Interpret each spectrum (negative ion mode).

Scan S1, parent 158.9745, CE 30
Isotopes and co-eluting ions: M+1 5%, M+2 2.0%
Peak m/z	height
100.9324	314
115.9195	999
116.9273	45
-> Likely inorganic or metal-containing ion. Estimated probability 0.80. Retention time: 6.2 min.

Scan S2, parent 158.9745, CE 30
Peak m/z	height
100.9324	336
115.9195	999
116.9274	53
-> Likely inorganic or metal-containing ion. Estimated probability 0.80. Retention time: 6.1 min.

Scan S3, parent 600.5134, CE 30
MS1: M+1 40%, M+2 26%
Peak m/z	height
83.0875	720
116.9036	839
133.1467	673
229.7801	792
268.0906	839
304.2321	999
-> The ion is C36H71ClNO3-. This ion alone may not settle the call. Much of the strong signal is not assigned to this ion. Retention time: 6.2 min.

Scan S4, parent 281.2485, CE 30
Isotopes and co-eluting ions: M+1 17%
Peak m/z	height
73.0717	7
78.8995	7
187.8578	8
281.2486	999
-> The ion is C18H33O2-. May be an in-source fragment. Retention time: 6.1 min.

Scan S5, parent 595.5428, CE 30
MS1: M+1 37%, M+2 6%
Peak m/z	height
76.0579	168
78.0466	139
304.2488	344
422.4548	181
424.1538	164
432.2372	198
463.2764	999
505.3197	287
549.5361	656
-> The ion is C36H71N2O4-. This scan alone may not settle the call. Much of the strong signal is not assigned to this ion. Retention time: 6.1 min.

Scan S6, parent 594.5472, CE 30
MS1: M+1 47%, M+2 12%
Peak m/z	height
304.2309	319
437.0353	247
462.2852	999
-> Ion formula probably C37H72NO4-. This scan alone may not settle the call. Retention time: 6.2 min.

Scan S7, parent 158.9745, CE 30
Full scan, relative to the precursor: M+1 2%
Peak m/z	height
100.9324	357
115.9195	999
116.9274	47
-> Likely inorganic or metal-containing ion. Estimated probability 0.80. Retention time: 6.1 min.

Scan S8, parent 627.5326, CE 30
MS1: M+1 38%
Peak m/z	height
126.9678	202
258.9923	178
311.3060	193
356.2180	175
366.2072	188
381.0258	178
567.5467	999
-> Likely inorganic or metal-containing ion. This scan alone may not settle the call. Estimated probability 0.78. Retention time: 6.1 min.

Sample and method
Source: Homo sapiens
MS platform: Thermo Q Exactive HF hybrid Orbitrap
Genotype: HADHA mutant
Material: iPSC-derived cardiomyocytes
Treatment: fatty acid supplementation
Method: reversed phase C18, negative mode
Time: 6 days
Mass range: lowmz
Data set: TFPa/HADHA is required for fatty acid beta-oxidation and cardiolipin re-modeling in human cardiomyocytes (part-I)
